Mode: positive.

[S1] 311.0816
156.077  100 "C6H10N3O2+ from *Nc1cc(OC)nc(OC)n1"
108.045  44 "C6H6NO+"
156.012  35 "C6H6NO2S+ from *S(=O)(=O)c1ccc(N)cc1"
92.050  18 "C6H6N+ from *c1ccc(N)cc1"
311.081  13 "C12H15N4O4S+ precursor"
154.062  12 "C6H8N3O2+ from *Nc1cc(OC)nc(OC)n1"
245.104  10 "C12H13N4O2+ (loss of H2O2S)"
173.059  9
218.024  8 "C6H8N3O4S+ from *S(=O)(=O)Nc1cc(OC)nc(OC)n1"
155.069  7
157.080  6
141.054  5
230.081  4
127.050  4 "C5H7N2O2+ (loss of C7H8N2O2S)"
Annotation: Likely Sulfadimethoxine, COc1cc(NS(=O)(=O)c2ccc(N)cc2)nc(OC)n1 (C12H14N4O4S, [M+H]+). Likely class: Benzene and substituted derivatives. Confidence 0.79. Observed at 3.9 min.
Possible structures for C12H14N4O4S [M+H]+ (probability): 0.79 Sulfadimethoxine, COc1cc(NS(=O)(=O)c2ccc(N)cc2)nc(OC)n1; 0.09 sulphamoprine, COc1cc(OC)nc(NS(=O)(=O)c2ccc(N)cc2)n1; 0.05 Sulfadoxine, COc1ncnc(NS(=O)(=O)c2ccc(N)cc2)c1OC; 0.07 other

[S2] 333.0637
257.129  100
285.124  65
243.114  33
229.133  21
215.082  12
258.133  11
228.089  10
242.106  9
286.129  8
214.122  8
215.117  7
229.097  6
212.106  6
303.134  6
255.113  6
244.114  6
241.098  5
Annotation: The ion is C12H14N4NaO4S+. Another ion of the same compound would help confirm this. Some main peaks are unassigned, so the spectrum may be mixed. Observed at 3.9 min.

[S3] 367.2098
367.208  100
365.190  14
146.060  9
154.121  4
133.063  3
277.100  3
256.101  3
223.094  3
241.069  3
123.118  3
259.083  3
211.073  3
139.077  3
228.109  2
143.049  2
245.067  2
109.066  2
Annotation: Tentative composition C18H32NaO6+. This scan alone may not settle the call. Observed at 4.0 min.

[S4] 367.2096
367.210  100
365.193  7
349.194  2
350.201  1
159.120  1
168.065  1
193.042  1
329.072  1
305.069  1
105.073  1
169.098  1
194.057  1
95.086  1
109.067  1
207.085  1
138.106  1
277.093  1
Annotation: Tentative composition C18H32NaO6+. This scan alone may not settle the call. Observed at 4.0 min.

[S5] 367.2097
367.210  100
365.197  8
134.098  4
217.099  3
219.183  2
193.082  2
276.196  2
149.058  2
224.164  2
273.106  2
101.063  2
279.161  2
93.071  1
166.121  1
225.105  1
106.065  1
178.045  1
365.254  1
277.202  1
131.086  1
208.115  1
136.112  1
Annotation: Tentative composition C18H32NaO6+. This scan alone may not settle the call. Observed at 4.1 min.

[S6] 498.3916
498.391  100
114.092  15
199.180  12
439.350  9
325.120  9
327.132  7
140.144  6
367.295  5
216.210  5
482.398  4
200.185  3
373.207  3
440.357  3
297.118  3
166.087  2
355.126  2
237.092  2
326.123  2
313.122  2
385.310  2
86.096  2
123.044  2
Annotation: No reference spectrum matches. No formula scored well. Small ions: 140.144 C9H18N+, 86.096 C5H12N+. Observed at 4.1 min.

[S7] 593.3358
468.249  100 "C26H34N3O5+ (loss of C7H11NO)"
593.333  83 "C33H45N4O6+ precursor"
345.182  64 "C19H25N2O4+"
470.265  42 "C26H36N3O5+ (loss of C7H9NO)"
469.257  29 "C28H37O6+ (loss of C5H8N4)"
346.184  16
471.272  11 "C28H39O6+ (loss of C5H6N4)"
166.087  11 "C9H12NO2+"
301.156  6 "C17H21N2O3+"
180.102  5 "C10H14NO2+"
422.239  5
126.093  5 "C7H12NO+"
591.317  4
344.175  4
347.182  4
Annotation: Tentatively Urobilinogen, CCC1=C(C)C(Cc2[nH]c(Cc3[nH]c(CC4NC(=O)C(C)=C4CC)c(C)c3CCC(=O)O)c(CCC(=O)O)c2C)NC1=O (C33H44N4O6, [M+H]+). Likely class: Tetrapyrroles and derivatives. Confidence 0.58. Observed at 4.1 min.
Possible structures for C33H44N4O6 [M+H]+ (probability): 0.58 Urobilinogen, CCC1=C(C)C(Cc2[nH]c(Cc3[nH]c(CC4NC(=O)C(C)=C4CC)c(C)c3CCC(=O)O)c(CCC(=O)O)c2C)NC1=O; 0.04 CCC=C(C)C(Cc1[nH]c(C=C2N=C(CC3NC(=O)C(C)=C3CC)C(C)=C2CCC(=O)O)c(CCC(=O)O)c1C)NC=O; 0.04 CCC1=C(C)C(Cc2[nH]c(Cc3[nH]c(CC4NC(=O)C(CC)=C4C)c(C)c3CCC(=O)O)c(CCC(=O)O)c2C)NC1=O; 0.34 other

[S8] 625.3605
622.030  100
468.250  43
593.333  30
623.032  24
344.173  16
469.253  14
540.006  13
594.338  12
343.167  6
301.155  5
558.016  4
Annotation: The ion is C34H49N4O7+. This scan alone may not settle the call. Some main peaks are unassigned, so the spectrum may be mixed. Observed at 4.2 min.

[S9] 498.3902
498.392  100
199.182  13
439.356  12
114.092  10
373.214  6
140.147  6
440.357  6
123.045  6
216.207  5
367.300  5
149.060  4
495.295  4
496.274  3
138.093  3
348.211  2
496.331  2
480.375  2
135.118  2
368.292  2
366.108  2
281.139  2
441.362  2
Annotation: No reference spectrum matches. Candidate ion formulas, none certain: C27H52N3O5+ (score 0.09, explains 56%). Small ions: 138.093 C8H12NO+, 135.118 C10H15+. Observed at 4.2 min.

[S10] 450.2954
450.297  100 "C24H40N3O5+ precursor"
404.291  37 "C23H38N3O3+ (loss of CH2O2)"
110.072  30 "C5H8N3+"
156.076  29 "C6H10N3O2+"
405.293  15
406.300  9
95.061  6 "C5H7N2+"
448.279  5
157.082  4
123.044  4 "C7H7O2+"
447.285  4
389.284  3 "C23H37N2O3+ (loss of CH3NO2)"
135.119  3 "C10H15+"
305.140  3 "C17H21O5+ (loss of C7H19N3)"
111.079  3
151.074  3
139.049  3
147.079  3
243.118  3 "C19H15+"
432.285  3 "C24H38N3O4+ (loss of H2O)"
180.103  2 "C10H14NO2+"
95.084  2 "C7H11+"
Annotation: Ion C24H40N3O5+, likely [M+H]+ of C24H39N3O5; structure open. Likely class: Carboxylic acids and derivatives. Confidence 0.76. Observed at 4.2 min.

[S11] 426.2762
301.192  100 "C18H25N2O2+ (loss of C7H11NO)"
426.276  45 "C25H36N3O3+ precursor"
302.194  19
300.185  12
272.153  8
122.097  6 "C8H12N+"
126.093  6 "C7H12NO+"
Annotation: Tentative composition C25H36N3O3+. Confidence 0.69. Observed at 4.4 min.

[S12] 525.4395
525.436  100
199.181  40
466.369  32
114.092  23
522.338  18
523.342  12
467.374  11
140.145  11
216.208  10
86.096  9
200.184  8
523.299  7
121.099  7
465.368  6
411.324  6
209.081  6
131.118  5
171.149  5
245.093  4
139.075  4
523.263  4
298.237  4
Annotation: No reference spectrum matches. No formula scored well. Losses from the precursor: C3H9N to 466.369. Small ions: 140.145 C9H18N+, 86.096 C5H12N+. Possible markers: 86.096 (leucine or isoleucine immonium). Observed at 4.4 min.

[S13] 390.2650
390.265  100 "C23H36NO4+ precursor"
272.202  25 "C18H26NO+ (loss of C5H10O3)"
290.213  16 "C18H28NO2+ (loss of C5H8O2)"
273.204  5
291.218  3
101.060  2 "C5H9O2+"
244.206  2 "C17H26N+ (loss of C6H10O4)"
83.050  2 "C5H7O+"
292.236  2
246.149  1 "C15H20NO2+ (loss of C8H16O2)"
233.140  1
105.071  1 "C8H9+"
160.111  1
Annotation: Ion C23H36NO4+, likely [M+H]+ of C23H35NO4; structure open. Confidence 0.78. Observed at 4.5 min.

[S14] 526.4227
526.422  100 "C29H56N3O5+ precursor"
331.082  22
199.180  13 "C11H23N2O+"
114.092  10 "C6H12NO+"
467.386  7 "C27H51N2O4+ (loss of C2H5NO)"
524.408  7
332.086  4
216.209  3 "C11H26N3O+"
140.143  3 "C9H18N+"
468.386  2
315.052  2
523.292  2
86.096  2 "C5H12N+"
200.181  2
413.338  2 "C23H45N2O4+ (loss of C6H11NO)"
137.061  2 "C8H9O2+"
524.362  2
209.079  1
316.054  1
115.097  1
107.087  1 "C8H11+"
333.091  1
Annotation: Tentative composition C29H56N3O5+. This spectrum alone may not be enough to confirm it. Confidence 0.55. Observed at 4.6 min.

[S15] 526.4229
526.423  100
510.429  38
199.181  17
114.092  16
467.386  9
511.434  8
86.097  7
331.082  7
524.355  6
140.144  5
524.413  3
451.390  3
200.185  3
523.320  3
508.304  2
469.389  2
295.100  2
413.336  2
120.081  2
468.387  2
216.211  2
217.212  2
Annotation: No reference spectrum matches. Candidate ion formulas, none certain: C29H56N3O5+ (score 0.08, explains 60%). Small ions: 140.144 C9H18N+, 120.081 C8H10N+, 86.097 C5H12N+. Possible markers: 86.097 (leucine or isoleucine immonium). Observed at 4.7 min.

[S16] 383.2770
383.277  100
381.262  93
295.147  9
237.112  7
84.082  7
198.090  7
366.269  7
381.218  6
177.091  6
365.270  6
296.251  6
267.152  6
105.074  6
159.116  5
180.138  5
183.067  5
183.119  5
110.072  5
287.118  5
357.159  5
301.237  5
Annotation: Tentative composition C20H40NaO5+. This scan alone may not settle the call. Observed at 4.8 min.

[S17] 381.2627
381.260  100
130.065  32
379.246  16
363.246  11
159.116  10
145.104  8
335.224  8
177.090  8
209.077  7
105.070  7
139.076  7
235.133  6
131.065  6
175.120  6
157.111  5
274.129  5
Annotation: Tentative composition C20H38NaO5+. This scan alone may not settle the call. Observed at 5.0 min.

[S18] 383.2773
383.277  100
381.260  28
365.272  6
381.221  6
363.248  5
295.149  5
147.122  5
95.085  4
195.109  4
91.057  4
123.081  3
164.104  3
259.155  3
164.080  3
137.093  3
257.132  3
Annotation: The ion is C22H39O5+. This scan alone may not settle the call. Observed at 5.0 min.

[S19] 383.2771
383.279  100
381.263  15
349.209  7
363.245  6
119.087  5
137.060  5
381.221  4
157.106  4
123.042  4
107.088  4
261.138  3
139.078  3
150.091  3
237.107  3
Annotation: Tentative composition C20H40NaO5+. This scan alone may not settle the call. Observed at 5.0 min.

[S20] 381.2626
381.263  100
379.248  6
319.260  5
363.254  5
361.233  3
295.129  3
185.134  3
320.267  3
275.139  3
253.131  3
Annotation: Tentative composition C20H38NaO5+. This scan alone may not settle the call. Observed at 5.1 min.

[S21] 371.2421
371.242  100 "C18H36NaO6+ precursor"
329.194  13 "C15H30NaO6+ (loss of C3H6)"
330.201  3
121.063  2 "C6H10NaO+"
137.093  2 "C7H14NaO+"
139.077  2 "C8H11O2+"
95.047  1 "C4H8NaO+"
167.072  1
237.113  1
243.148  1
253.084  1
369.254  1
Annotation: Tentative composition C18H36NaO6+. This scan alone may not settle the call. Confidence 0.69. Observed at 5.1 min.

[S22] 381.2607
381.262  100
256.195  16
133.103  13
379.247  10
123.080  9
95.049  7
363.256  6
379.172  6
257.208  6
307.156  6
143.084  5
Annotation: Tentative composition C23H35F2O2+. This scan alone may not settle the call. Observed at 5.1 min.

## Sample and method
Source: Ceratotherium simum simum
Acquired on: maXis
Study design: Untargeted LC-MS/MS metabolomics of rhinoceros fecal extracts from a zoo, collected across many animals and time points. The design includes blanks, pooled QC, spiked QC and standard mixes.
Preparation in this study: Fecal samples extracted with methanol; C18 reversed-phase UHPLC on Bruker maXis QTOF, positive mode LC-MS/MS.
Extract: methanol
Material: feces
Method: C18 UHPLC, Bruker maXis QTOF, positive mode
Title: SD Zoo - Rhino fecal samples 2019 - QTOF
Tags: rhino, transition, fecal metabolome
